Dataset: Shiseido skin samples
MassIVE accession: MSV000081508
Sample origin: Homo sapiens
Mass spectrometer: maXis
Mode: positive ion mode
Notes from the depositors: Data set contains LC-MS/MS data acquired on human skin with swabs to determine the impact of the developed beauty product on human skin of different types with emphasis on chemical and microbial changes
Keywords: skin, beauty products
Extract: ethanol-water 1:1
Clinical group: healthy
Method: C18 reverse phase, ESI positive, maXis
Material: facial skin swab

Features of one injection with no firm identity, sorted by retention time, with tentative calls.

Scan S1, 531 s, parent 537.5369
(122.009;1)
(240.887;1)
(281.297;11) (C18H37N2+)
(281.352;3)
(282.278;100) (C18H36NO+)
(283.288;10)
(284.282;2)
(299.301;3)
(300.304;6)
(328.342;3)
(379.080;3)
(398.838;3)
(410.757;2)
(454.245;1)
(457.379;1)
(459.420;1)
(499.285;2)
(521.732;2)
(534.477;2)
(535.359;3)
(537.542;29) (C34H69N2O2+ (precursor))
Call: [M+H]+ of C34H68N2O2; a weak lead is N-[2-(hexadecanoylamino)ethyl]hexadecanamide, CCCCCCCCCCCCCCCC(=O)NCCNC(=O)CCCCCCCCCCCCCCC or something close to it. This scan alone may not settle the call.
Candidates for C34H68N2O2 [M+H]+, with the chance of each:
N-[2-(hexadecanoylamino)ethyl]hexadecanamide, CCCCCCCCCCCCCCCC(=O)NCCNC(=O)CCCCCCCCCCCCCCC (0.53)
not listed (0.47)

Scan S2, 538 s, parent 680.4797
(115.110;18) (C7H15O+)
(127.086;21)
(247.244;17) (C18H31+)
(264.271;12) (C18H34N+)
(283.170;13)
(327.074;21)
(347.209;14)
(371.233;21)
(383.141;36) (C22H24O4P+)
(439.201;30) (C26H32O4P+)
(440.198;14) (C25H31NO4P+)
(495.266;63) (C30H40O4P+)
(496.266;32) (C29H39NO4P+)
(500.267;17)
(551.322;25)
(551.397;12)
(552.332;23)
(563.456;13)
(601.455;13)
(607.387;63) (C38H56O4P+)
(616.890;14)
(663.004;15)
(663.455;100) (C42H64O4P+)
(664.449;44) (C41H63NO4P+)
(665.462;15)
(677.477;15)
(677.961;31)
(678.369;17)
Call: Best ion formula, uncertain: C42H67NO4P+.

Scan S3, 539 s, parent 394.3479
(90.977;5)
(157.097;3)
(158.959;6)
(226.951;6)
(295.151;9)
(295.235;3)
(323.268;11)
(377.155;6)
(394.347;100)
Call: Best ion formula, uncertain: C28H44N+. This scan alone may not settle the call.
